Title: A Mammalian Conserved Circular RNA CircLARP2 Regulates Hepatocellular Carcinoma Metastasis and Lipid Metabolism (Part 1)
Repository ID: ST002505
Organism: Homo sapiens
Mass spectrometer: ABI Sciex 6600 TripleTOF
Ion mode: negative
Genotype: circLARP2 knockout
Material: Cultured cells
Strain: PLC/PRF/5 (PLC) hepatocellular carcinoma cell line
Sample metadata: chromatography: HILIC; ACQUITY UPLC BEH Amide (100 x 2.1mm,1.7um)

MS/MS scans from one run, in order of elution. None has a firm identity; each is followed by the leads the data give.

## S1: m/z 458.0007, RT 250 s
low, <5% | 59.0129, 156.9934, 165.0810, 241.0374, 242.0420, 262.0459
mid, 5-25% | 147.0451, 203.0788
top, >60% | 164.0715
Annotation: Tentative formulas, best first: C11H14N3O13P2- 0.10.

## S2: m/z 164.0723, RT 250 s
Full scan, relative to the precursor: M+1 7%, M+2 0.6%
low, <5% | 41.9990, 45.0021, 116.0454, 118.0658
mid, 5-25% | 77.0370, 91.0571, 147.0485
high, 25-60% | 72.0110
top, >60% | 103.0560 [C8H7- loss of CH3NO2]
Annotation: [M-H]- of C9H11NO2, probably Phenylalanine, NC(Cc1ccccc1)C(=O)O. This scan alone may not settle the call. Confidence 0.80.
Chance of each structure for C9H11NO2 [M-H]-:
- Phenylalanine, NC(Cc1ccccc1)C(=O)O 80%
- 2-amino-2-cyclohepta-2,4,6-trien-1-ylacetic acid, NC(C(=O)O)C1C=CC=CC=C1 4%
- none of these 16%

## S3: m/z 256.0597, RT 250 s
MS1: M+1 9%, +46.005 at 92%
low, <5% | 60.9949, 89.0198, 124.0531, 157.0762
mid, 5-25% | 130.0651
high, 25-60% | 60.0199
top, >60% | 59.0150 [C2H3O2-]
Annotation: Tentative composition C8H15ClNO6-. This scan alone may not settle the call. Confidence 0.71.

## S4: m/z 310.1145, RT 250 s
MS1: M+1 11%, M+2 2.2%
low, <5% | 43.0186 [C2H3O-], 59.0129 [C2H3O2-], 100.0443, 101.0234, 119.0373
top, >60% | 89.0238 [C3H5O3-]
Annotation: Tentative composition C11H20NO9-. Confidence 0.70.

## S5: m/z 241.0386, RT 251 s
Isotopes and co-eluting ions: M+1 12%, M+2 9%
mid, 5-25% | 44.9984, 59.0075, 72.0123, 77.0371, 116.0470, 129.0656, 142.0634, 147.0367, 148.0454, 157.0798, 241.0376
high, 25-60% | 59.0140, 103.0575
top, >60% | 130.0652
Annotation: By mass alone: 59.0140 C2H3O2-. Tentative formulas, best first: C9H10N2O4P- 0.09.

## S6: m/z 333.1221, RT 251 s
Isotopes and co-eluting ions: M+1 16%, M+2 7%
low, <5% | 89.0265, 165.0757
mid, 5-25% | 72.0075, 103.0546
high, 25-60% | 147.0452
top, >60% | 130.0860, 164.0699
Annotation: Tentative formulas, best first: C15H17N4O5- 0.10.

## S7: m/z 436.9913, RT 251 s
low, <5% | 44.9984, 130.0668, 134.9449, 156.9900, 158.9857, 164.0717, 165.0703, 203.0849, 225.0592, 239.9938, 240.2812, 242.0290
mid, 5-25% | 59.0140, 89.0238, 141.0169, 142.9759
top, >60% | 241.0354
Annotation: By mass alone: 89.0238 C3H5O3-, 59.0140 C2H3O2-. Often a marker: 89.0238 (lactate); isomers are possible.

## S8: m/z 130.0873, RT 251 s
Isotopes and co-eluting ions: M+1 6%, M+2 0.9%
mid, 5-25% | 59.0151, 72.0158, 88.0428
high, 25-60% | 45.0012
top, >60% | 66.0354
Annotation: By mass alone: 59.0151 C2H3O2-.

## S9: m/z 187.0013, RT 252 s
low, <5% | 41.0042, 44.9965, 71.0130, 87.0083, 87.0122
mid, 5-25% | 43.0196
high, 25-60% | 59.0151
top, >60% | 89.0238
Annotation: Tentative composition C8H4NaO4-. Another ion of the same compound would help confirm this. Some main peaks are unassigned, so the spectrum may be mixed.

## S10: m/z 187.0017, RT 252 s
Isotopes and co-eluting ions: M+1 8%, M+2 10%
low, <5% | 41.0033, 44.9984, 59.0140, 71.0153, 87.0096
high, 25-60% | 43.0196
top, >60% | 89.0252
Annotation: The ion is C8H4NaO4-. Another ion of the same compound would help confirm this. Some main peaks are unassigned, so the spectrum may be mixed.

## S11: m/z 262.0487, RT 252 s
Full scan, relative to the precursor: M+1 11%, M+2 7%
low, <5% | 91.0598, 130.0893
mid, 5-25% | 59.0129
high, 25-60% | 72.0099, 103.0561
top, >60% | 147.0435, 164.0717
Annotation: Losses from the precursor: H3PO4 to 164.0717. By mass alone: 103.0561 C8H7-, 72.0099 C2H2NO2-, 59.0129 C2H3O2-. Tentative formulas, best first: C10H13ClNO5- 0.12.

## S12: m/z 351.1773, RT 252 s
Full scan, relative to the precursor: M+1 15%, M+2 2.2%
low, <5% | 71.0142, 83.0118, 88.0428
mid, 5-25% | 59.0140 [C2H3O2-], 89.0265, 100.0415 [C4H6NO2-], 101.0249 [C4H5O3-], 119.0359 [C4H7O4-]
top, >60% | 130.0861 [C6H12NO2-]
Annotation: Tentative composition C14H27N2O8-. Confidence 0.52.

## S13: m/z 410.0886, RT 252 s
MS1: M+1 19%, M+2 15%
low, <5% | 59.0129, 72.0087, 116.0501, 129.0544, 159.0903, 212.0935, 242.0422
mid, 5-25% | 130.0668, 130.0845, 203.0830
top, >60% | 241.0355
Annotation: By mass alone: 130.0668 C9H8N-.

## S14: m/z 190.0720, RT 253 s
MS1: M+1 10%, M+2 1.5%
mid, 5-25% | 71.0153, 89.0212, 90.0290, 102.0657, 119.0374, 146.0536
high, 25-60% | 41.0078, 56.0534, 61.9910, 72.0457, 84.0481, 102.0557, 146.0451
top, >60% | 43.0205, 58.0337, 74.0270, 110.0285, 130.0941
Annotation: Tentative composition C7H12NO5-. This scan alone may not settle the call. Some main peaks are unassigned, so the spectrum may be mixed.

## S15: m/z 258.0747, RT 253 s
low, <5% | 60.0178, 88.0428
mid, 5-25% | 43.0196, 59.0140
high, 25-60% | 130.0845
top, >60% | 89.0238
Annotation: By mass alone: 89.0238 C3H5O3-, 59.0140 C2H3O2-, 43.0196 C2H3O-. Often a marker: 89.0238 (lactate); isomers are possible.

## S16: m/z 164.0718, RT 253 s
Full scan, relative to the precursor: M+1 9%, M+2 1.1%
low, <5% | 42.0009, 44.9984, 116.0516, 118.0629
mid, 5-25% | 77.0408 [C6H5- from *c1ccccc1], 91.0558 [C7H7- from *Cc1ccccc1], 147.0555
high, 25-60% | 72.0135
top, >60% | 103.0561 [C8H7- loss of CH3NO2]
Annotation: [M-H]- of C9H11NO2, probably Phenylalanine, NC(Cc1ccccc1)C(=O)O. Confidence 0.72.
Chance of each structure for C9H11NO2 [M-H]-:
- Phenylalanine, NC(Cc1ccccc1)C(=O)O 72%
- 2-amino-2-cyclohepta-1,4,6-trien-1-ylacetic acid, NC(C(=O)O)C1=CCC=CC=C1 6%
- C=C1C=CC=C1CC(N)C(=O)O (in silico) 3%
- none of these 19%

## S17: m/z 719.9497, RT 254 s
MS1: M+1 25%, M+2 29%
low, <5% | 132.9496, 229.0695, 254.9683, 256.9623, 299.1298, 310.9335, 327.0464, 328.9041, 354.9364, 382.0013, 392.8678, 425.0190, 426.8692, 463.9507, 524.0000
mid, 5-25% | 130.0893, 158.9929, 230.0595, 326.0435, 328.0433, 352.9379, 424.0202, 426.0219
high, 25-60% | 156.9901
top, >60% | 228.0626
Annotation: Tentative formulas, best first: C19H16NO25P2- 0.10.

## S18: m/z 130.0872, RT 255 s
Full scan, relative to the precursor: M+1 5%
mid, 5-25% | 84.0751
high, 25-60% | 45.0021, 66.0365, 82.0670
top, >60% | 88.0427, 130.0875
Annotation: The ion is C6H12NO2-. Some main peaks are unassigned, so the spectrum may be mixed.

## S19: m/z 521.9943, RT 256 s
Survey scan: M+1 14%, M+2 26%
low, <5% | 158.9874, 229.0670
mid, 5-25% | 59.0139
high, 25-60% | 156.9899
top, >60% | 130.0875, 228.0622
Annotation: By mass alone: 59.0139 C2H3O2-. Tentative formulas, best first: C16H13NO17P- 0.14.
